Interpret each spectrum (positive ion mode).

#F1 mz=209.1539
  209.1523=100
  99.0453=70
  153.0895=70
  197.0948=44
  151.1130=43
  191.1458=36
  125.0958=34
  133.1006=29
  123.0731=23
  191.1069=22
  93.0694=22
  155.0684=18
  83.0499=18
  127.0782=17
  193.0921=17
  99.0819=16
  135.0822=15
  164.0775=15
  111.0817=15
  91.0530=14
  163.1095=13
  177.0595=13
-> Tentative composition C13H21O2+. Retention 2.5 min.

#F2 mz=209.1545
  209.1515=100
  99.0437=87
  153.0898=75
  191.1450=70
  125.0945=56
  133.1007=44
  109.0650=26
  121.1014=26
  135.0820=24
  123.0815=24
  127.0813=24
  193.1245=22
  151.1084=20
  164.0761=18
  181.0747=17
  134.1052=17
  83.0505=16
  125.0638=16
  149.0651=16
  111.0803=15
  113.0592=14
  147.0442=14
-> Small ions: 133.1007 C10H13+, 121.1014 C9H13+, 111.0803 C7H11O+, 109.0650 C7H9O+, 99.0437 C5H7O2+. Retention 2.5 min.

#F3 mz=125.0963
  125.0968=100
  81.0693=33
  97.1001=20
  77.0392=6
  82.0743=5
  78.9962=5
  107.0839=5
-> The ion is C8H13O+. A better scan would help confirm this. Retention 2.5 min.
Structure candidates for C8H12O [M+H]+, most likely first: 2,4-dimethylhexa-1,4-dien-3-one, C=C(C)C(=O)C(C)=CC, p=14% | 2-ethylidene-4-methylpent-3-enal, CC=C(C=O)C=C(C)C, p=4% | 3,5-dimethylhexa-2,4-dienal, CC(C)=CC(C)=CC=O, p=3% | 2-methylhepta-2,5-dienal, CC=CCC=C(C)C=O, p=3% | other, p=76%
Annotated peaks: 125.0968 C8H13O+ precursor | 97.1001 C7H13+ (CO lost) | 81.0693 C6H9+ (C2H4O lost) | 77.0392 C6H5+ (C2H8O lost)

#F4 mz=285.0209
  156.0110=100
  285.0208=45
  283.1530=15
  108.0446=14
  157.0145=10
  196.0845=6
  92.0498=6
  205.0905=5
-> Likely Sulfachloropyridazine, Nc1ccc(S(=O)(=O)Nc2ccc(Cl)nn2)cc1 (C10H9ClN4O2S, [M+H]+). Class: Benzene and substituted derivatives. Retention 2.4 min.
Structure candidates for C10H9ClN4O2S [M+H]+, most likely first: Sulfachloropyridazine, Nc1ccc(S(=O)(=O)Nc2ccc(Cl)nn2)cc1, p=78% | Sulfaclozine, Nc1ccc(S(=O)(=O)Nc2cncc(Cl)n2)cc1, p=15% | other, p=7%
Annotated peaks: 285.0208 C10H10ClN4O2S+ precursor | 156.0110 C6H6NO2S+ (*S(=O)(=O)c1ccc(N)cc1) | 108.0446 C6H6NO+ | 92.0498 C6H6N+ (*c1ccc(N)cc1)

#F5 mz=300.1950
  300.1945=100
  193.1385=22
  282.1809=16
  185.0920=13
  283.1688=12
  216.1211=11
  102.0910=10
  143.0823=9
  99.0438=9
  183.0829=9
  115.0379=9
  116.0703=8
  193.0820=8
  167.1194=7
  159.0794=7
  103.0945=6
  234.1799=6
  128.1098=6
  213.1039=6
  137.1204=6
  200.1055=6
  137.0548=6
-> Neutral losses: NH3 to 283.1688. Small ions: 116.0703 C5H10NO2+, 102.0910 C5H12NO+, 99.0438 C5H7O2+. Retention 2.5 min.

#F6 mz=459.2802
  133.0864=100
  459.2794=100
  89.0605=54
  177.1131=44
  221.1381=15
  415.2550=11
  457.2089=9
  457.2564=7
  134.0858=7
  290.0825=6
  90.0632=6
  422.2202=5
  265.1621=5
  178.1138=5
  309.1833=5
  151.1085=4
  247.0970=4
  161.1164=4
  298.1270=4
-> Likely decaethylene glycol, OCCOCCOCCOCCOCCOCCOCCOCCOCCOCCO (C20H42O11, [M+H]+). A better scan would help confirm this. Retention 2.5 min.
Structure candidates for C20H42O11 [M+H]+, most likely first: decaethylene glycol, OCCOCCOCCOCCOCCOCCOCCOCCOCCOCCO, p=77% | COC(COCCOCCOCCOCCOCCOCCOCCOCCO)OC, p=3% | other, p=20%
Annotated peaks: 459.2794 C20H43O11+ precursor | 247.0970 C14H15O4+ | 221.1381 C10H21O5+ (*CCOCCOCCOCCOCCO) | 161.1164 C8H17O3+ | 133.0864 C6H13O3+ (*CCOCCOCCO) | 89.0605 C4H9O2+ (*CCOCCO)

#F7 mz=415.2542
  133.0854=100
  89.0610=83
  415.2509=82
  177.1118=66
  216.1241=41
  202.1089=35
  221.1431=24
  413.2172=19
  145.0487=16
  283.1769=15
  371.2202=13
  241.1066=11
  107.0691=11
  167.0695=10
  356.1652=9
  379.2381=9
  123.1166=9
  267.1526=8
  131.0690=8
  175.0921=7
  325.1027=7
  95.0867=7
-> The ion is C18H39O10+. A better scan would help confirm this. Retention 2.4 min.

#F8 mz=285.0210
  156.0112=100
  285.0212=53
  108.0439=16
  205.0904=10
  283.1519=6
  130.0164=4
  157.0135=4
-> [M+H]+ of C10H9ClN4O2S; best candidate, uncertain: Sulfaclozine, Nc1ccc(S(=O)(=O)Nc2cncc(Cl)n2)cc1. Class: Benzene and substituted derivatives. A better scan would help confirm this. Retention 2.5 min.
Structure candidates for C10H9ClN4O2S [M+H]+, most likely first: Sulfaclozine, Nc1ccc(S(=O)(=O)Nc2cncc(Cl)n2)cc1, p=54% | Sulfachloropyridazine, Nc1ccc(S(=O)(=O)Nc2ccc(Cl)nn2)cc1, p=32% | other, p=14%
Annotated peaks: 285.0212 C10H10ClN4O2S+ precursor | 156.0112 C6H6NO2S+ | 130.0164 C4H5ClN3+ | 108.0439 C6H6NO+

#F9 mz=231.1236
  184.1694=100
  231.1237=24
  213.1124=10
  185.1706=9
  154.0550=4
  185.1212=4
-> The ion is C11H19O5+. A better scan would help confirm this. Some main peaks are unassigned, so the spectrum may be mixed. Retention 2.4 min.

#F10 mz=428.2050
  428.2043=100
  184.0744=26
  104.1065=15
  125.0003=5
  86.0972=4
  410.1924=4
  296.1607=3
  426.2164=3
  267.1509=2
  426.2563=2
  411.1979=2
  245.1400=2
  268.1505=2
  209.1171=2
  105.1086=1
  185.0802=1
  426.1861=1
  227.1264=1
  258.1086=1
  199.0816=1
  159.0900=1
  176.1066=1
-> Likely the lipid LPC 9:1;O2 (C17H34NO9P, [M+H]+). Retention 2.5 min.
Annotated peaks: 428.2043 C17H35NO9P+ precursor | 410.1924 C17H33NO8P+ (H2O lost) | 296.1607 C12H27NO5P+ | 258.1086 C8H21NO6P+ | 227.1264 C12H19O4+ | 209.1171 C12H17O3+ | 184.0744 C12H10NO+ | 176.1066 C11H14NO+ | 125.0003 C2H6O4P+ | 104.1065 C5H14NO+ | 86.0972 C5H12N+

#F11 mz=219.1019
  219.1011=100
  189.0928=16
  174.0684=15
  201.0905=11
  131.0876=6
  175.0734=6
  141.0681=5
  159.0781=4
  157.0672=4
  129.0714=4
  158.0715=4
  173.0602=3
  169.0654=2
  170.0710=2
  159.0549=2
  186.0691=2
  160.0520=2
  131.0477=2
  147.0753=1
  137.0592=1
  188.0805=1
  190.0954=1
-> The ion is C13H15O3+. A better scan would help confirm this. Retention 2.6 min.

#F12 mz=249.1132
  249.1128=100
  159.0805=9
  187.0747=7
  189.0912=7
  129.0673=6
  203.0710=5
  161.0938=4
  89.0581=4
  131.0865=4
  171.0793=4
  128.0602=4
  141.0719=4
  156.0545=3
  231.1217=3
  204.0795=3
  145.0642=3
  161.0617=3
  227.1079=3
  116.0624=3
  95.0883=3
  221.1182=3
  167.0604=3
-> The ion is C14H17O4+. A better scan would help confirm this. Retention 2.5 min.

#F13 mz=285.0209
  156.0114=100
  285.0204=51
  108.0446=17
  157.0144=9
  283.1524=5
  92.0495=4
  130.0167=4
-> Likely Sulfachloropyridazine, Nc1ccc(S(=O)(=O)Nc2ccc(Cl)nn2)cc1 (C10H9ClN4O2S, [M+H]+). Class: Benzene and substituted derivatives. Retention 2.5 min.
Structure candidates for C10H9ClN4O2S [M+H]+, most likely first: Sulfachloropyridazine, Nc1ccc(S(=O)(=O)Nc2ccc(Cl)nn2)cc1, p=90% | Sulfaclozine, Nc1ccc(S(=O)(=O)Nc2cncc(Cl)n2)cc1, p=4% | other, p=6%
Annotated peaks: 285.0204 C10H10ClN4O2S+ precursor | 156.0114 C6H6NO2S+ (*S(=O)(=O)c1ccc(N)cc1) | 130.0167 C4H5ClN3+ (*Nc1ccc(Cl)nn1) | 108.0446 C6H6NO+ | 92.0495 C6H6N+ (*c1ccc(N)cc1)

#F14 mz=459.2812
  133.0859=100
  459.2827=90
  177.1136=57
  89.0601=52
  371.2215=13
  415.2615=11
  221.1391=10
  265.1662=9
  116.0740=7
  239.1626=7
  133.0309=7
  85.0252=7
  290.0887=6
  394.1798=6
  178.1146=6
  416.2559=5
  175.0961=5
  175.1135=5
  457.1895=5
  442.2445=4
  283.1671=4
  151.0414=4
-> Small ions: 133.0859 C6H13O3+, 89.0601 C4H9O2+. Possible markers: 133.0859 (polyethylene glycol unit), 89.0601 (polyethylene glycol unit). Retention 2.5 min.

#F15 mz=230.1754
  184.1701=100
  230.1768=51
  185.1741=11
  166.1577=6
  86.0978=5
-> Tentative formulas, best first: C12H24NO3+ (24% of fragment height). If right, neutral C12H23NO3, [M+H]+. Neutral losses: CH2O2 to 184.1701. Retention 2.5 min.
